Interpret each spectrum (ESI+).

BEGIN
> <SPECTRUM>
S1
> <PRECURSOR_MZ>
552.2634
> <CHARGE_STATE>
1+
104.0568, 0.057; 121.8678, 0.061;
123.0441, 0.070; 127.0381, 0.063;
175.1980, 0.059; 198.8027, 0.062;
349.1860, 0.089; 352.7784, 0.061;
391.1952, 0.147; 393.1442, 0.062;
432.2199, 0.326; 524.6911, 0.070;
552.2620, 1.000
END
Precursor loses C8H13NO5 to 349.1860. Small ions: 123.0441 C7H7O2+. Retention time: 137 s.

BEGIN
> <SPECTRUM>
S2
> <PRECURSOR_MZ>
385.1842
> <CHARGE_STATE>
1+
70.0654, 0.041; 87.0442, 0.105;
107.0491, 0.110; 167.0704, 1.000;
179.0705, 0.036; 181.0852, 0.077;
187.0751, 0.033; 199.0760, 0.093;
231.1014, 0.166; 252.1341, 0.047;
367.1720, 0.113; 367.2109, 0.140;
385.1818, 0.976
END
Formula candidates: C17H30NaO8+ (73% of fragment height); C13H30N4O7P+ (78% of fragment height). Small ions: 107.0491 C7H7O+, 87.0442 C4H7O2+. Retention time: 139 s.

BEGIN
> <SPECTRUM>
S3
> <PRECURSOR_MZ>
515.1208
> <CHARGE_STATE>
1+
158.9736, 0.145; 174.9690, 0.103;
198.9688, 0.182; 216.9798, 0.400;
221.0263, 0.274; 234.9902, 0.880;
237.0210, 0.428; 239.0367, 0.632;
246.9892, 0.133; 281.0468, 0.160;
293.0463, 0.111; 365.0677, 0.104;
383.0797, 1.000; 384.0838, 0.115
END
Precursor loses C5H8O4 to 383.0797. Retention time: 158 s.

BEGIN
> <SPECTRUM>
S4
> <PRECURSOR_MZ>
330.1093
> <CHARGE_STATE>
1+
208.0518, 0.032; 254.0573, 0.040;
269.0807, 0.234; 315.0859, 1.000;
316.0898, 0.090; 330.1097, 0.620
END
Reads as metal adduct ion. (p = 0.59). Retention time: 166 s.

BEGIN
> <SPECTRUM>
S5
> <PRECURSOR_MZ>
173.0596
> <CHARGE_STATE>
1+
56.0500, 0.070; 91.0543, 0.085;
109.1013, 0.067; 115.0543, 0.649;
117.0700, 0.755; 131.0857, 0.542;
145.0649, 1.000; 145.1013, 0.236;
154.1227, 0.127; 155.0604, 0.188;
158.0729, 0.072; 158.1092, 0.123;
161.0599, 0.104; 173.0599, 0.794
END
Ion formula C11H9O2+; adduct and structure open. A better scan would help confirm this. (p = 0.98). Retention time: 168 s.
Peaks: 91.0543: C7H7+ loss of C4H2O2 | 115.0543: C9H7+ loss of C2H2O2 | 117.0700: C9H9+ loss of C2O2 | 145.0649: C10H9O+ loss of CO | 173.0599: C11H9O2+ precursor

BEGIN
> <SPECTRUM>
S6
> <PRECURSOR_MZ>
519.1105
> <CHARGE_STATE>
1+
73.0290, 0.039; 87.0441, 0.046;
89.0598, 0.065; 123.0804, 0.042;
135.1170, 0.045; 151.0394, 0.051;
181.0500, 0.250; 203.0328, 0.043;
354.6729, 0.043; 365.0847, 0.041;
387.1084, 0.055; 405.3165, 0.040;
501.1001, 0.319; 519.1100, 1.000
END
[M+Na]+ of C22H24O13; a weak lead is COc1cc(C(=O)OCC2OC(Oc3ccc(O)c(C(=O)O)c3)C(O)C(O)C2O)cc(OC)c1O or something close to it. Class: Tannins. (p = 0.65). Retention time: 184 s.
Peaks: 73.0290: C3H5O2+ | 87.0441: C4H7O2+ | 89.0598: C4H9O2+ | 123.0804: C8H11O+ | 135.1170: C10H15+ | 151.0394: C8H7O3+ | 181.0500: C9H9O4+ | 365.0847: C15H18NaO9+ loss of C7H6O4 | 387.1084: C20H19O8+ loss of C2H5NaO5 | 501.1001: C22H22NaO12+ loss of H2O | 519.1100: C22H24NaO13+ precursor
Ranked candidates for C22H24O13 [M+Na]+: COc1cc(C(=O)OCC2OC(Oc3ccc(O)c(C(=O)O)c3)C(O)C(O)C2O)cc(OC)c1O, p=0.65 | COc1cc(C(=O)OCC2OC(Oc3cc(C(=O)O)ccc3O)C(O)C(O)C2O)cc(OC)c1O, p=0.04 | none of these, p=0.31

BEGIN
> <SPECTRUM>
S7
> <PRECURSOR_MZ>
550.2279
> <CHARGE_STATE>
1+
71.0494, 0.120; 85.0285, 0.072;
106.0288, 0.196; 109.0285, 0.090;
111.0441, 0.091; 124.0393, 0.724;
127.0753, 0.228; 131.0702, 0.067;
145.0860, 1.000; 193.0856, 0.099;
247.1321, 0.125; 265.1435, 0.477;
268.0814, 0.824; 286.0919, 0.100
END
Formula candidates: C27H36NO11+ (100% of fragment height). The first would be C27H32O11 as [M+NH4]+. Under C27H36NO11+: peaks explained: 286.0919 C12H16NO7+, 268.0814 C12H14NO6+, 265.1435 C15H21O4+, 247.1321 C15H19O3+, 193.0856 C11H13O3+, 145.0860 C7H13O3+, 131.0702 C6H11O3+, 127.0753 C7H11O2+, 111.0441 C6H7O2+, 109.0285 C6H5O2+, 85.0285 C4H5O2+, 71.0494 C4H7O+. Retention time: 194 s.

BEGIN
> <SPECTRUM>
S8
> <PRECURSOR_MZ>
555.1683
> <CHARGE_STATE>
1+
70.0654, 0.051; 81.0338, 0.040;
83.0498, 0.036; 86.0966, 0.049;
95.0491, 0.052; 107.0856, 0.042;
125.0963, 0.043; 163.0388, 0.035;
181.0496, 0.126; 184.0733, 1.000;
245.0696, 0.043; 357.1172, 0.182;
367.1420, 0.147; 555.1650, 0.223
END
Small ions: 95.0491 C6H7O+, 70.0654 C4H8N+. Retention time: 196 s.

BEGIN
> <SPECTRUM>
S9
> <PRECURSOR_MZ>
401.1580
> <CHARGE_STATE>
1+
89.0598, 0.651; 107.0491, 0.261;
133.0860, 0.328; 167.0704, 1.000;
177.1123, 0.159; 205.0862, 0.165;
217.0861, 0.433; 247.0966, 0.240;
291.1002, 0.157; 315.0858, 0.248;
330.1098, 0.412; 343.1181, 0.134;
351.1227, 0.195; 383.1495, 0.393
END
Likely calcium adduct ion: CaC16H29N2O7+. (p = 0.58). Retention time: 196 s.

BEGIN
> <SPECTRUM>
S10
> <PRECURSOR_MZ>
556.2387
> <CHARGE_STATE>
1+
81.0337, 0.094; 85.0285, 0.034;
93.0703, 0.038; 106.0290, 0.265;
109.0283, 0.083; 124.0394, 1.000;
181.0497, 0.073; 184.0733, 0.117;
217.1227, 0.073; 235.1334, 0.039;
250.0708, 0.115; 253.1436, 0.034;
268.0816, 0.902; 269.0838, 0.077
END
Best ion formula, uncertain: C26H38NO12+. This ion alone may not settle the call. (p = 0.66). Retention time: 203 s.
Peaks: 81.0337: C5H5O+ | 106.0290: C6H4NO+ | 109.0283: C6H5O2+ | 124.0394: C6H6NO2+ | 181.0497: C9H9O4+ | 184.0733: C9H12O4+• | 217.1227: C14H17O2+ | 250.0708: C12H12NO5+ | 268.0816: C12H14NO6+

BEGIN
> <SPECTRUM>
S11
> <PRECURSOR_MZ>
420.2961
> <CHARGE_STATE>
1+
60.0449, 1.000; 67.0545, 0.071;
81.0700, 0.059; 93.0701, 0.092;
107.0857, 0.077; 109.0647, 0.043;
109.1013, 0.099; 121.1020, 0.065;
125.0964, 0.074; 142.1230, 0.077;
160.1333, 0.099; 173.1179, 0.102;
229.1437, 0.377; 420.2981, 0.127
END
Formula candidates: C21H42NO7+ (96% of fragment height). Under C21H42NO7+: peaks explained: 229.1437 C12H21O4+, 173.1179 C9H17O3+, 160.1333 C8H18NO2+, 125.0964 C8H13O+, 121.1020 C9H13+, 109.1013 C8H13+, 109.0647 C7H9O+, 107.0857 C8H11+, 93.0701 C7H9+, 81.0700 C6H9+, 67.0545 C5H7+. Retention time: 217 s.

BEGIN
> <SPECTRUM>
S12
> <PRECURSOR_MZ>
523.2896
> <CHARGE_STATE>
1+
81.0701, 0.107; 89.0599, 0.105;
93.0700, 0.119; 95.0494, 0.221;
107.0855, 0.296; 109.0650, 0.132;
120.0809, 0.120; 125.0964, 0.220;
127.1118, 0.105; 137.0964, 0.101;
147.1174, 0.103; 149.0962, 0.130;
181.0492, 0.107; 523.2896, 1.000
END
Small ions: 149.0962 C10H13O+, 147.1174 C11H15+, 137.0964 C9H13O+, 127.1118 C8H15O+, 125.0964 C8H13O+, 120.0809 C8H10N+, 109.0650 C7H9O+, 107.0855 C8H11+, 95.0494 C6H7O+, 93.0700 C7H9+, 89.0599 C4H9O2+, 81.0701 C6H9+. Often a marker: 120.0809 (phenylalanine immonium), 89.0599 (polyethylene glycol unit); isomers are possible. Retention time: 218 s.

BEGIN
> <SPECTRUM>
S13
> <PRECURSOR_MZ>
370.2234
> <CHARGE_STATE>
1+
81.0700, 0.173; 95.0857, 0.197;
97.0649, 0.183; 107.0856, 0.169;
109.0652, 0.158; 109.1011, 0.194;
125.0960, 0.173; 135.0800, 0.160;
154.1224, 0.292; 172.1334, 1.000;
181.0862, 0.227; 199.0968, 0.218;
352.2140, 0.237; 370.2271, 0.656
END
Formula candidates: C19H32NO6+ (91% of fragment height). Under C19H32NO6+: main product ions: 199.0968 C10H15O4+, 181.0862 C10H13O3+, 172.1334 C9H18NO2+, 154.1224 C9H16NO+, 135.0800 C9H11O+, 125.0960 C8H13O+, 109.1011 C8H13+, 109.0652 C7H9O+, 107.0856 C8H11+, 97.0649 C6H9O+, 95.0857 C7H11+, 81.0700 C6H9+. Precursor loses H2O to 352.2140. Retention time: 222 s.

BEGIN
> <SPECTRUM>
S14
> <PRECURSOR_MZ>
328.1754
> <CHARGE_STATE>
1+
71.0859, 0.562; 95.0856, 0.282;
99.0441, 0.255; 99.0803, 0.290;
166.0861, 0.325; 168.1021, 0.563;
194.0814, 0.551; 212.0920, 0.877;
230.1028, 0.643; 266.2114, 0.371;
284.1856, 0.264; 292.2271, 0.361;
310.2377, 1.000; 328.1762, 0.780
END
Best ion formula, uncertain: C16H26NO6+. (p = 0.79). Retention time: 223 s.
Peaks: 71.0859: C5H11+ | 95.0856: C7H11+ | 99.0441: C5H7O2+ | 99.0803: C6H11O+ | 166.0861: C9H12NO2+ loss of C7H14O4 | 168.1021: C9H14NO2+ loss of C7H12O4 | 194.0814: C10H12NO3+ loss of C6H14O3 | 212.0920: C10H14NO4+ loss of C6H12O2 | 230.1028: C10H16NO5+ loss of C6H10O | 284.1856: C15H26NO4+ loss of CO2 | 328.1762: C16H26NO6+ precursor

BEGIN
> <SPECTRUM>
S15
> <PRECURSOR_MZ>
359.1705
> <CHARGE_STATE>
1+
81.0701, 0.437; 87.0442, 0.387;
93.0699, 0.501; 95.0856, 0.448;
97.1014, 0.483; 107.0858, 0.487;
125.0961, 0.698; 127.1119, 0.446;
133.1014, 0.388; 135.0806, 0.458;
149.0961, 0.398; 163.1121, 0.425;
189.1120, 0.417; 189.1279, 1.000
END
Ion C17H27O8+, likely [M+H]+ of C17H26O8; structure open. (p = 0.78). Retention time: 226 s.
Peaks: 81.0701: C6H9+ | 87.0442: C4H7O2+ | 93.0699: C7H9+ | 95.0856: C7H11+ | 97.1014: C7H13+ | 107.0858: C8H11+ | 125.0961: C8H13O+ | 127.1119: C8H15O+ | 133.1014: C10H13+ | 135.0806: C9H11O+ | 149.0961: C10H13O+ | 163.1121: C11H15O+ loss of C6H12O7 | 189.1120: C9H17O4+ loss of C8H10O4 | 189.1279: C13H17O+ loss of C4H10O7

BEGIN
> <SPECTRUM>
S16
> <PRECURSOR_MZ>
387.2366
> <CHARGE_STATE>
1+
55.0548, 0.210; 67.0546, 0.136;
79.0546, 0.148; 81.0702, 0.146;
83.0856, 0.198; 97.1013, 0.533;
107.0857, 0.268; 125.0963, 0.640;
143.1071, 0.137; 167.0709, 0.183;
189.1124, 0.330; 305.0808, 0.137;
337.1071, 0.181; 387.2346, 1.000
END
Formula candidates: C20H35O7+ (91% of fragment height). Small ions: 167.0709 C9H11O3+, 143.1071 C8H15O2+, 125.0963 C8H13O+, 107.0857 C8H11+, 97.1013 C7H13+, 83.0856 C6H11+, 81.0702 C6H9+, 79.0546 C6H7+, 67.0546 C5H7+, 55.0548 C4H7+. Retention time: 234 s.

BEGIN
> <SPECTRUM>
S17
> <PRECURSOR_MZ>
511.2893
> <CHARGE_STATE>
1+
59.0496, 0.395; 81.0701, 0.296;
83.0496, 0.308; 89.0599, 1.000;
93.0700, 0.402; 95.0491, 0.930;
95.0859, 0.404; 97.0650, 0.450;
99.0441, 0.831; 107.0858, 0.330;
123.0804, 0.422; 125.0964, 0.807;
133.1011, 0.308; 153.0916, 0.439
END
Best ion formula, uncertain: C27H43O9+. (p = 0.55). Retention time: 236 s.
Peaks: 59.0496: C3H7O+ | 81.0701: C6H9+ | 83.0496: C5H7O+ | 89.0599: C4H9O2+ | 93.0700: C7H9+ | 95.0491: C6H7O+ | 95.0859: C7H11+ | 97.0650: C6H9O+ | 99.0441: C5H7O2+ | 107.0858: C8H11+ | 123.0804: C8H11O+ | 125.0964: C8H13O+ | 133.1011: C10H13+ | 153.0916: C9H13O2+

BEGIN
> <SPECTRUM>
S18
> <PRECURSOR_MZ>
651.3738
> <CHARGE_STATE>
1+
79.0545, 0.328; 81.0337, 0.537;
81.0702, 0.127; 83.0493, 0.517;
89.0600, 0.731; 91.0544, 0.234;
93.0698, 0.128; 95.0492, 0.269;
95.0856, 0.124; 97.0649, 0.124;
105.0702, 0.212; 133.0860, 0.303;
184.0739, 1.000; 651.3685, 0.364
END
Formula candidates: C35H55O11+ (100% of fragment height). Under C35H55O11+: fragments: 133.0860 C6H13O3+, 105.0702 C8H9+, 97.0649 C6H9O+, 95.0856 C7H11+, 95.0492 C6H7O+, 93.0698 C7H9+, 91.0544 C7H7+, 89.0600 C4H9O2+, 83.0493 C5H7O+, 81.0702 C6H9+, 81.0337 C5H5O+, 79.0545 C6H7+. Retention time: 244 s.

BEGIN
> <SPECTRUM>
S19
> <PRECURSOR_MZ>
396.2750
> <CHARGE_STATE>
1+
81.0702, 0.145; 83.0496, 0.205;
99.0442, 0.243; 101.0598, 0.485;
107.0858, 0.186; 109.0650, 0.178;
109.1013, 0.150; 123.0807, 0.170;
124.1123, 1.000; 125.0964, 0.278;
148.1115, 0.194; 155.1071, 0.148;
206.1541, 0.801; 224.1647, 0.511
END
Formula candidates: C22H38NO5+ (96% of fragment height). Under C22H38NO5+: main product ions: 224.1647 C13H22NO2+, 206.1541 C13H20NO+, 155.1071 C9H15O2+, 125.0964 C8H13O+, 123.0807 C8H11O+, 109.1013 C8H13+, 109.0650 C7H9O+, 107.0858 C8H11+, 101.0598 C5H9O2+, 99.0442 C5H7O2+, 83.0496 C5H7O+, 81.0702 C6H9+. Retention time: 245 s.

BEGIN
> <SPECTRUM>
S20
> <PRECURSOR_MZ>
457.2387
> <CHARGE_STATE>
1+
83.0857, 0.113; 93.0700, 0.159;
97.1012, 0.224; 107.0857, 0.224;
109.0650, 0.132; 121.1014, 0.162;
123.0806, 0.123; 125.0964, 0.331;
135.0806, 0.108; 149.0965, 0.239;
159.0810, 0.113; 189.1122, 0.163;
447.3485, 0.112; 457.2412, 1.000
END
Formula candidates: C18H37N2O11+ (95% of fragment height). Under C18H37N2O11+: assigned ions: 189.1122 C9H17O4+, 159.0810 C11H11O+, 149.0965 C10H13O+, 135.0806 C9H11O+, 125.0964 C8H13O+, 123.0806 C8H11O+, 121.1014 C9H13+, 109.0650 C7H9O+, 107.0857 C8H11+, 97.1012 C7H13+, 93.0700 C7H9+, 83.0857 C6H11+. Retention time: 245 s.

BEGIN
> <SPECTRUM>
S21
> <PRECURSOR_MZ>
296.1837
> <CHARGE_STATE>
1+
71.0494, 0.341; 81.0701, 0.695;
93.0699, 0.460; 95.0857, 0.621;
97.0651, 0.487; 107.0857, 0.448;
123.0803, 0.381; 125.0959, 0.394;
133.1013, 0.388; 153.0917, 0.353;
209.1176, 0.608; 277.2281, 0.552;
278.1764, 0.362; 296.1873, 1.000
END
Best ion formula, uncertain: C16H26NO4+. (p = 0.65). Retention time: 253 s.
Peaks: 71.0494: C4H7O+ | 81.0701: C6H9+ | 93.0699: C7H9+ | 95.0857: C7H11+ | 97.0651: C6H9O+ loss of C10H17NO3 | 107.0857: C8H11+ loss of C8H15NO4 | 123.0803: C8H11O+ loss of C8H15NO3 | 125.0959: C8H13O+ loss of C8H13NO3 | 133.1013: C10H13+ loss of C6H13NO4 | 153.0917: C9H13O2+ loss of C7H13NO2 | 209.1176: C12H17O3+ loss of C4H9NO | 278.1764: C16H24NO3+ loss of H2O | 296.1873: C16H26NO4+ precursor

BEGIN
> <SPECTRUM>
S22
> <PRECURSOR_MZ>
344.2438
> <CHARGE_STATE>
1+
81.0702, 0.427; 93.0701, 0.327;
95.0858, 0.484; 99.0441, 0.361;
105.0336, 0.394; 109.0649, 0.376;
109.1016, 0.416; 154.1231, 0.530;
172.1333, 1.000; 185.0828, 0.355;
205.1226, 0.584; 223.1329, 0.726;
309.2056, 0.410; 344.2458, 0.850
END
Formula candidates: C18H34NO5+ (83% of fragment height). The first would be C18H33NO5 as [M+H]+. Under C18H34NO5+: assigned ions: 309.2056 C18H29O4+, 172.1333 C9H18NO2+, 154.1231 C9H16NO+, 109.1016 C8H13+, 109.0649 C7H9O+, 105.0336 C7H5O+, 99.0441 C5H7O2+, 95.0858 C7H11+, 93.0701 C7H9+, 81.0702 C6H9+. Retention time: 254 s.

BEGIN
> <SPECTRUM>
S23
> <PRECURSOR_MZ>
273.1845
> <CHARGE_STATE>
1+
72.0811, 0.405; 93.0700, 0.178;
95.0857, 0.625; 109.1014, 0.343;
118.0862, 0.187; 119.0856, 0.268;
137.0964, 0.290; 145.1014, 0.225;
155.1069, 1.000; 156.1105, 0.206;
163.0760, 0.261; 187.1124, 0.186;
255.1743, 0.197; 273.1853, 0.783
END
Ion C18H25O2+, likely [M+H]+ of C18H24O2; structure open. (p = 0.72). Retention time: 260 s.
Peaks: 93.0700: C7H9+ loss of C11H16O2 | 95.0857: C7H11+ loss of C11H14O2 | 109.1014: C8H13+ loss of C10H12O2 | 119.0856: C9H11+ loss of C9H14O2 | 137.0964: C9H13O+ loss of C9H12O | 145.1014: C11H13+ loss of C7H12O2 | 155.1069: C9H15O2+ loss of C9H10 | 163.0760: C10H11O2+ loss of C8H14 | 187.1124: C13H15O+ loss of C5H10O | 255.1743: C18H23O+ loss of H2O | 273.1853: C18H25O2+ precursor

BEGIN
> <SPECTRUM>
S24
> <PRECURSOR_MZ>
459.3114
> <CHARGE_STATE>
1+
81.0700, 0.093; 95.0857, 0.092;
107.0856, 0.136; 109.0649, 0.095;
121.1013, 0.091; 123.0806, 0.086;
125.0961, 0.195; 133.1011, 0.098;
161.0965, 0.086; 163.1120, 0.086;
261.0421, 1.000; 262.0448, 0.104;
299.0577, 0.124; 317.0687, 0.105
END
Small ions: 163.1120 C11H15O+, 133.1011 C10H13+, 125.0961 C8H13O+, 123.0806 C8H11O+, 121.1013 C9H13+, 109.0649 C7H9O+, 107.0856 C8H11+, 95.0857 C7H11+, 81.0700 C6H9+. Retention time: 260 s.

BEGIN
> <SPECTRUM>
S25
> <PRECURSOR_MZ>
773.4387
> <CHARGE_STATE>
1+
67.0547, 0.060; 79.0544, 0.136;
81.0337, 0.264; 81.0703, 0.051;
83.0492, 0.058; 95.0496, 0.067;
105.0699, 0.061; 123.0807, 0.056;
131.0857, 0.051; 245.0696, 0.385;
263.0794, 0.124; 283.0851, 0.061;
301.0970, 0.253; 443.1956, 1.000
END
Small ions: 131.0857 C10H11+, 123.0807 C8H11O+, 105.0699 C8H9+, 95.0496 C6H7O+, 83.0492 C5H7O+, 81.0703 C6H9+, 81.0337 C5H5O+, 79.0544 C6H7+, 67.0547 C5H7+. Retention time: 265 s.

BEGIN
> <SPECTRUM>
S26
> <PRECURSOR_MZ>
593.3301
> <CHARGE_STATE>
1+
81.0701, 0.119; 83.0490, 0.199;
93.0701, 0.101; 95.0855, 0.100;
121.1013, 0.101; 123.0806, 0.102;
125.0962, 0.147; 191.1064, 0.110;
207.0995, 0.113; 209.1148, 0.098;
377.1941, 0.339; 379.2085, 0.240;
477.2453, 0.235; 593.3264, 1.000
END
Formula candidates: C30H50NaO10+ (92% of fragment height). Small ions: 125.0962 C8H13O+, 123.0806 C8H11O+, 121.1013 C9H13+, 95.0855 C7H11+, 93.0701 C7H9+, 83.0490 C5H7O+, 81.0701 C6H9+. Retention time: 279 s.

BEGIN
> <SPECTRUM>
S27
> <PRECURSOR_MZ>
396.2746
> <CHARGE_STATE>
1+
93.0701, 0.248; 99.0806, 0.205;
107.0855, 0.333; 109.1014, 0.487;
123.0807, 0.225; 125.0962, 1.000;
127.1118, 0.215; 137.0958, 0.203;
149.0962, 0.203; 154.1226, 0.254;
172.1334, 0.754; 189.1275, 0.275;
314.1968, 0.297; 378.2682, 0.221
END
Ion C22H38NO5+, likely [M+H]+ of C22H37NO5; structure open. (p = 0.82). Retention time: 282 s.
Peaks: 93.0701: C7H9+ | 99.0806: C6H11O+ | 107.0855: C8H11+ | 109.1014: C8H13+ | 123.0807: C8H11O+ | 125.0962: C8H13O+ | 127.1118: C8H15O+ | 137.0958: C9H13O+ | 149.0962: C10H13O+ | 154.1226: C9H16NO+ | 172.1334: C9H18NO2+ | 189.1275: C13H17O+ | 314.1968: C16H28NO5+ loss of C6H10

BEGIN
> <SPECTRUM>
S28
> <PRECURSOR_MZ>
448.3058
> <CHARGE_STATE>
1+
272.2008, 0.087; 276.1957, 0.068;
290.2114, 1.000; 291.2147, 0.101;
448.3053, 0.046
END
Ion formula C26H42NO5+; adduct and structure open. A better scan would help confirm this. (p = 0.94). Retention time: 284 s.
Peaks: 272.2008: C18H26NO+ loss of C8H16O4 | 276.1957: C17H26NO2+ loss of C9H16O3 | 290.2114: C18H28NO2+ loss of C8H14O3 | 448.3053: C26H42NO5+ precursor

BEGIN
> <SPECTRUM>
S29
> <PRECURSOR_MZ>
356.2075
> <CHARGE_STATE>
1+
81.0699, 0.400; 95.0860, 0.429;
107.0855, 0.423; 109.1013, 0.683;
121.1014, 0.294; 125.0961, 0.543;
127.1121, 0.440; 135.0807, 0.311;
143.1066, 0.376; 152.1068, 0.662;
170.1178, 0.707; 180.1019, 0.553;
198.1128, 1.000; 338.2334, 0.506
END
Best ion formula, uncertain: C18H30NO6+. This ion alone may not settle the call. (p = 0.58). Retention time: 285 s.
Peaks: 81.0699: C6H9+ | 95.0860: C7H11+ | 107.0855: C8H11+ | 109.1013: C8H13+ | 121.1014: C9H13+ | 125.0961: C8H13O+ | 127.1121: C8H15O+ | 135.0807: C9H11O+ | 143.1066: C8H15O2+ | 152.1068: C9H14NO+ | 170.1178: C9H16NO2+ loss of C9H14O4 | 180.1019: C10H14NO2+ loss of C8H16O4 | 198.1128: C10H16NO3+ loss of C8H14O3

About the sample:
MS platform: Q Exactive
This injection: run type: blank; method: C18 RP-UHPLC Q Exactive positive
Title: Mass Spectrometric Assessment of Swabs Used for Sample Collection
